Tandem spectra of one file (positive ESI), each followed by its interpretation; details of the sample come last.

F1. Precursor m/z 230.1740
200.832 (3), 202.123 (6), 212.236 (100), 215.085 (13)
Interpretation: Composition C12H24NO3+; not identified further. A better scan would help confirm this. tR 5.8 min.

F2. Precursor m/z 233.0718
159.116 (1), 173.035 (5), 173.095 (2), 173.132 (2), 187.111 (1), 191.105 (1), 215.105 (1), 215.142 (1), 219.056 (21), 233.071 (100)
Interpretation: Tentatively [methoxy(phenyl)phosphoryl]benzene, COP(=O)(c1ccccc1)c1ccccc1 (C13H13O2P, [M+H]+). Confidence 0.64. tR 6.3 min.
Ranked candidates for C13H13O2P [M+H]+: 0.64 [methoxy(phenyl)phosphoryl]benzene, COP(=O)(c1ccccc1)c1ccccc1 | 0.36 something else
Fragment ions: 233.071 precursor | 219.056 C12H12O2P+ (CH2 lost)

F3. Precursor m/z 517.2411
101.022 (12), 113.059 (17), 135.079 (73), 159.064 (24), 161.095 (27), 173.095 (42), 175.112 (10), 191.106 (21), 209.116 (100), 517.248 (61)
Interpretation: Fragments with one fitting formula: 159.064 C7H11O4+, 135.079 C9H11O+, 113.059 C6H9O2+, 101.022 C4H5O3+. tR 6.7 min.

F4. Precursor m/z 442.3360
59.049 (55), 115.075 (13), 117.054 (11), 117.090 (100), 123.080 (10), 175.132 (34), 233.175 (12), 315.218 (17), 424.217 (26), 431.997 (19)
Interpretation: [M+NH4]+ of C21H44O8; probably PPG (7), CC(O)COC(C)COC(C)COC(C)COC(C)COC(C)COC(C)CO or a near isomer. Likely class: Organooxygen compounds. Confidence 0.84. tR 6.5 min.
Ranked candidates for C21H44O8 [M+NH4]+: 0.46 PPG (7), CC(O)COC(C)COC(C)COC(C)COC(C)COC(C)COC(C)CO | 0.06 CC(O)COCC(C)OCC(C)OCC(C)OCC(C)OCC(C)OCC(C)O | 0.48 something else
Fragment ions: 233.175 C15H23NO+• | 175.132 C9H19O3+ | 123.080 C8H11O+ | 117.090 C6H13O2+ | 117.054 C5H9O3+ | 115.075 C6H11O2+ | 59.049 C3H7O+

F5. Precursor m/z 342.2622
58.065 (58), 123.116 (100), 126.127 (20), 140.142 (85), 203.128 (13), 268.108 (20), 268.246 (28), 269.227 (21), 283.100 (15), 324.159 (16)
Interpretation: Candidate ion formulas, none certain: C19H36NO4+ (46% of fragment height). If right, neutral C19H35NO4, [M+H]+. Assuming C19H36NO4+: peaks explained: 140.142 C9H18N+, 126.127 C8H16N+, 123.116 C9H15+, 58.065 C3H8N+. tR 6.2 min.

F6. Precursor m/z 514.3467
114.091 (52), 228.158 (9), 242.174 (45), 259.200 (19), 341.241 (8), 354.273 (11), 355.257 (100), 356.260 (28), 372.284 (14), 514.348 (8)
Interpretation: [M+H]+ of C26H47N3O7, probably COC(=O)CCCCCNC(=O)CCCCCNC(=O)CCCCCNC(=O)CCCCC(=O)OC. Likely class: Fatty Acyls. Confidence 0.73. tR 5.8 min.
Ranked candidates for C26H47N3O7 [M+H]+: 0.73 COC(=O)CCCCCNC(=O)CCCCCNC(=O)CCCCCNC(=O)CCCCC(=O)OC | 0.27 something else
Fragment ions: 514.348 precursor | 372.284 C19H38N3O4+ (*NCCCCCC(=O)NCCCCCC(=O)NCCCCCC(=O)OC) | 355.257 C19H35N2O4+ (*CCCCCC(=O)NCCCCCC(=O)NCCCCCC(=O)OC) | 354.273 C19H36N3O3+ | 341.241 C18H33N2O4+ | 259.200 C13H27N2O3+ (*NCCCCCC(=O)NCCCCCC(=O)OC) | 242.174 C13H24NO3+ (*CCCCCC(=O)NCCCCCC(=O)OC) | 228.158 C12H22NO3+ | 114.091 C6H12NO+

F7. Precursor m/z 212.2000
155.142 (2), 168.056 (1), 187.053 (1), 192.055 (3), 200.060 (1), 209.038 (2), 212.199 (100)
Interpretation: Ion formula probably C13H26NO+. Possibly formed in the source. tR 6.2 min.

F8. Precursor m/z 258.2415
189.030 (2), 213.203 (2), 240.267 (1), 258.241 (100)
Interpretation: Ion formula probably C15H32NO2+. tR 6.1 min.

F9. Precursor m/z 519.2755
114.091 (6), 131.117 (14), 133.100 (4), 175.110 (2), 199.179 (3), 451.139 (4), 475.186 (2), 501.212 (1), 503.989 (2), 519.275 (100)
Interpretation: Ion formula probably C23H44NaO11+. Another ion of the same compound would help confirm this. tR 5.9 min.

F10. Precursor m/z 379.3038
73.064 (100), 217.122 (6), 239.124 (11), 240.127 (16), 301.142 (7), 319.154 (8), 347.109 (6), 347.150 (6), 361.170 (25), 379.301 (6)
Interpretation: Ion formula probably C20H43O6+. Confidence 0.61. tR 6.5 min.
Ranked candidates for C20H42O6 [M+H]+: 0.49 4-[4-[4-[4-(4-hydroxybutoxy)butoxy]butoxy]butoxy]butan-1-ol, OCCCCOCCCCOCCCCOCCCCOCCCCO | 0.51 something else
Fragment ions: 379.301 precursor | 73.064 C4H9O+

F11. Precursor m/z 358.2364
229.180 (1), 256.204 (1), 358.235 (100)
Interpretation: Ion formula probably C22H32NO3+. Confidence 0.83. tR 5.8 min.
Fragment ions: 358.235 precursor | 256.204 C18H26N+ | 229.180 C16H23N+•

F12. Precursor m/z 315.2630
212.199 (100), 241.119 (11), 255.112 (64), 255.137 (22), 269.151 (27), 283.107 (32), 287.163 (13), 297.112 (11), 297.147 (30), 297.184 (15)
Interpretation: Ion formula probably C17H35N2O3+. A better scan would help confirm this. tR 6.3 min.

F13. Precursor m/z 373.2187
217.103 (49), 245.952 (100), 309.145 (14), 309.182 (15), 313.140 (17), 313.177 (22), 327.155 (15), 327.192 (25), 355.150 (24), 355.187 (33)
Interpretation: Probably not a sample metabolite as such: calcium adduct ion, CaC17H37N2O2S+. Confidence 0.63. tR 6.8 min.

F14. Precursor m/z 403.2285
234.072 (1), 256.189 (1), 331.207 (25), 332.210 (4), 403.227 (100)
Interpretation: Ion formula probably C18H36NaO8+. Confidence 0.54. tR 5.8 min.
Fragment ions: 403.227 precursor | 331.207 C15H32NaO6+ (C3H4O2 lost)

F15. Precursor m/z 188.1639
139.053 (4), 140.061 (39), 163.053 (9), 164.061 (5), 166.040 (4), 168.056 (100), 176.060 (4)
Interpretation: Composition C10H22NO2+; not identified further. A better scan would help confirm this. tR 5.7 min.

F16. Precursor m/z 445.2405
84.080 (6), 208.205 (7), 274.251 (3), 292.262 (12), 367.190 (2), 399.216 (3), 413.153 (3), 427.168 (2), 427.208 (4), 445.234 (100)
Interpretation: Fragments with one fitting formula: 84.080 C5H10N+. tR 6.9 min.

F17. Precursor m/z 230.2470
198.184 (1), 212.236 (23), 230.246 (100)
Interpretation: Ion C14H32NO+, likely [M+H]+ of C14H31NO; structure open. Confidence 0.78. tR 5.8 min.
Ranked candidates for C14H31NO [M+H]+: 0.27 12-(dimethylamino)dodecan-6-ol, CCCCCC(O)CCCCCCN(C)C | 0.09 1-(dimethylamino)dodecan-2-ol, CCCCCCCCCCC(O)CN(C)C | 0.06 14-aminotetradecan-1-ol, NCCCCCCCCCCCCCCO | 0.58 something else
Fragment ions: 230.246 precursor | 212.236 C14H30N+ (H2O lost)

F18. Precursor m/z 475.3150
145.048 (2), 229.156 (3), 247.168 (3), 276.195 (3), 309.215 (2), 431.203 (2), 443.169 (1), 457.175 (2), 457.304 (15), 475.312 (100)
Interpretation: Ion formula probably C27H43N2O5+. Confidence 0.86. tR 6.3 min.
Fragment ions: 475.312 precursor | 457.304 C27H41N2O4+ (H2O lost) | 309.215 C17H29N2O3+ | 276.195 C17H26NO2+ | 247.168 C16H23O2+ | 229.156 C16H21O+ | 145.048 C6H9O4+

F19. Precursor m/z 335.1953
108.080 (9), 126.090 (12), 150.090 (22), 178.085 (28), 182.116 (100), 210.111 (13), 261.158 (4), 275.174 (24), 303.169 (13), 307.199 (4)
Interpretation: Ion C18H27N2O4+, likely [M+H]+ of C18H26N2O4; structure open. Confidence 0.85. tR 6.3 min.
Fragment ions: 307.199 C17H27N2O3+ (CO lost) | 303.169 C17H23N2O3+ (CH4O lost) | 275.174 C16H23N2O2+ (C2H4O2 lost) | 210.111 C11H16NO3+ | 182.116 C10H16NO2+ | 178.085 C10H12NO2+ | 150.090 C9H12NO+ | 126.090 C7H12NO+ | 108.080 C7H10N+

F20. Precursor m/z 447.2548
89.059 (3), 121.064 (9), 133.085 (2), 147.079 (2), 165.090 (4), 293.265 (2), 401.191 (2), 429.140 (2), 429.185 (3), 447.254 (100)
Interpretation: Ion C20H40NaO9+, likely [M+Na]+ of C20H40O9; structure open. Another ion of the same compound would help confirm this. Confidence 0.89. tR 6.1 min.
Fragment ions: 447.254 precursor | 165.090 C10H13O2+ | 147.079 C10H11O+ | 133.085 C6H13O3+ | 121.064 C8H9O+ | 89.059 C4H9O2+

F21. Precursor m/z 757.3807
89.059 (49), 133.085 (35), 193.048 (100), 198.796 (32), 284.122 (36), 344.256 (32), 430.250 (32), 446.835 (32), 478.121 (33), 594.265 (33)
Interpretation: Composition C32H62NaO18+; not identified further. Another ion of the same compound would help confirm this. tR 5.7 min.

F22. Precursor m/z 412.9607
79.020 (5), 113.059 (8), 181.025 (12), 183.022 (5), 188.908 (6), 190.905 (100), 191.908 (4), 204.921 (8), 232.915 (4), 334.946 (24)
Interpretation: Likely inorganic or metal-containing ion. Confidence 0.80. tR 5.7 min.

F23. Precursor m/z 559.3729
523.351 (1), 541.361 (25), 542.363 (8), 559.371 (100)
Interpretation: Ion formula probably C32H51N2O6+. Confidence 0.57. tR 6.8 min.
Ranked candidates for C32H50N2O6 [M+H]+: 0.12 CC1CC(C)CC(C)C(O)C(C#N)=CC=CCC(C2CCCC2C(=O)N2CCOCC2)OC(=O)CC(O)C(C)C1 | 0.04 CC1(C)CC(C(CC(=O)O)NC(=O)CON=C2C=C3CCC4C(CCC5(C)C4CCC5(C)O)C3(C)CC2)CCO1 | 0.84 something else
Fragment ions: 559.371 precursor | 541.361 C32H49N2O5+ (H2O lost)

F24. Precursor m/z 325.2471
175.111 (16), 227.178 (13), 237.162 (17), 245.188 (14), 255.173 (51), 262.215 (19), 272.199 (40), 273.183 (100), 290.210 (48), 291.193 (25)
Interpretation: Ion formula probably C18H33N2O3+. The call may need more than this one scan. tR 6.1 min.

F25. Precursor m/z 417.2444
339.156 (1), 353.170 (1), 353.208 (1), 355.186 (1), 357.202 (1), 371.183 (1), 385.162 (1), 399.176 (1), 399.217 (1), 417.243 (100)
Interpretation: Composition C19H38NaO8+; not identified further. Another ion of the same compound would help confirm this. tR 6.7 min.

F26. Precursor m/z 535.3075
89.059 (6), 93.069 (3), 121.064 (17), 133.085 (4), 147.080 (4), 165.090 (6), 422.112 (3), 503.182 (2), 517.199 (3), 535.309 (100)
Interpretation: Fragments with one fitting formula: 165.090 C10H13O2+, 133.085 C6H13O3+, 121.064 C8H9O+, 93.069 C7H9+, 89.059 C4H9O2+. Candidate ion formulas, none certain: C30H47O6S+ (70% of fragment height). tR 6.3 min.

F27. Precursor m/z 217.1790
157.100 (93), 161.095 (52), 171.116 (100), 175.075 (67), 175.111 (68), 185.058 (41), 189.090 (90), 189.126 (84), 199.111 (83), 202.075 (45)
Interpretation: Not annotated. tR 6.5 min.

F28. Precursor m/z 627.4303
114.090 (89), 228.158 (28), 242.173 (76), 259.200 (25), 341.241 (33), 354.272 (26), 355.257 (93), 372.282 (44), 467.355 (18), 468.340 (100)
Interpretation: Tentatively COC(=O)CCCCCNC(=O)CCCCCNC(=O)CCCCCNC(=O)CCCCCNC(=O)CCCCC(=O)OC (C32H58N4O8, [M+H]+). Confidence 0.54. tR 5.9 min.
Ranked candidates for C32H58N4O8 [M+H]+: 0.54 COC(=O)CCCCCNC(=O)CCCCCNC(=O)CCCCCNC(=O)CCCCCNC(=O)CCCCC(=O)OC | 0.46 something else
Fragment ions: 468.340 C25H46N3O5+ | 372.282 C19H38N3O4+ | 355.257 C19H35N2O4+ | 354.272 C19H36N3O3+ | 341.241 C18H33N2O4+ | 259.200 C13H27N2O3+ | 242.173 C13H24NO3+ | 228.158 C12H22NO3+ | 114.090 C6H12NO+

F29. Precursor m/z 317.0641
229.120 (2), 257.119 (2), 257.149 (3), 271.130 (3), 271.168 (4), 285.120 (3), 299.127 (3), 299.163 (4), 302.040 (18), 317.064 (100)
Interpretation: Composition C16H13O7+; not identified further. tR 5.6 min.

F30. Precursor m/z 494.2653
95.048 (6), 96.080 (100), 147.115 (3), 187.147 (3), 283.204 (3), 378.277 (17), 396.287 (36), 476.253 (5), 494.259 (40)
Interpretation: Losses from the precursor: H3PO4 to 396.287. Fragments with one fitting formula: 96.080 C6H10N+, 95.048 C6H7O+. Candidate ion formulas, none certain: C27H41ClNO5+ (97% of fragment height). tR 6.8 min.

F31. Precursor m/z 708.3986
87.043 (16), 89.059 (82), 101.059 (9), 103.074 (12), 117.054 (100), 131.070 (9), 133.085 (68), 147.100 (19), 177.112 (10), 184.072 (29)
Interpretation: Tentatively COC(=O)COCCOCCOCCOCCOCCOCCOCCOCCOCCOCCOCCOCCOCC(=O)OC or a related isomer (C30H58O17, [M+NH4]+). Confidence 0.52. tR 5.6 min.
Ranked candidates for C30H58O17 [M+NH4]+: 0.41 COC(=O)COCCOCCOCCOCCOCCOCCOCCOCCOCCOCCOCCOCCOCC(=O)OC | 0.30 O=C(O)CCOCCOCCOCCOCCOCCOCCOCCOCCOCCOCCOCCOCCOCCC(=O)O | 0.29 something else
Fragment ions: 184.072 C9H12O4+• | 177.112 C8H17O4+ | 147.100 C7H15O3+ | 133.085 C6H13O3+ | 131.070 C6H11O3+ | 117.054 C5H9O3+ | 103.074 C5H11O2+ | 101.059 C5H9O2+ | 89.059 C4H9O2+ | 87.043 C4H7O2+

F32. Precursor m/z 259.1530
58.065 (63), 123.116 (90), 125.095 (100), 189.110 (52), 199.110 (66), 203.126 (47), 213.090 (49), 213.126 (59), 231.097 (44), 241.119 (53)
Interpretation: Composition C13H23O5+; not identified further. A better scan would help confirm this. tR 5.7 min.

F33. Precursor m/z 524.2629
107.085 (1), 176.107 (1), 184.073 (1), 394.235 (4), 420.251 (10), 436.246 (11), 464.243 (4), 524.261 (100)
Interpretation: Ion formula probably C30H38NO7+. Confidence 0.69. tR 6.8 min.
Fragment ions: 524.261 precursor | 436.246 C27H34NO4+ (C3H4O3 lost) | 420.251 C27H34NO3+ | 394.235 C25H32NO3+ | 107.085 C8H11+

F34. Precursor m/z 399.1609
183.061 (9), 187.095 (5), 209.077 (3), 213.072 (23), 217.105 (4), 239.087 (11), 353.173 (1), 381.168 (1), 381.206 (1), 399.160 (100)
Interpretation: Ion formula probably C17H28NaO9+. Confidence 0.51. tR 6.1 min.
Fragment ions: 399.160 precursor | 239.087 C10H16NaO5+ | 217.105 C10H17O5+ | 213.072 C8H14NaO5+ | 209.077 C9H14NaO4+ | 187.095 C9H15O4+ | 183.061 C7H12NaO4+

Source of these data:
Source given for the study: environmental samples
MS platform: LTQ Orbitrap Elite
Material: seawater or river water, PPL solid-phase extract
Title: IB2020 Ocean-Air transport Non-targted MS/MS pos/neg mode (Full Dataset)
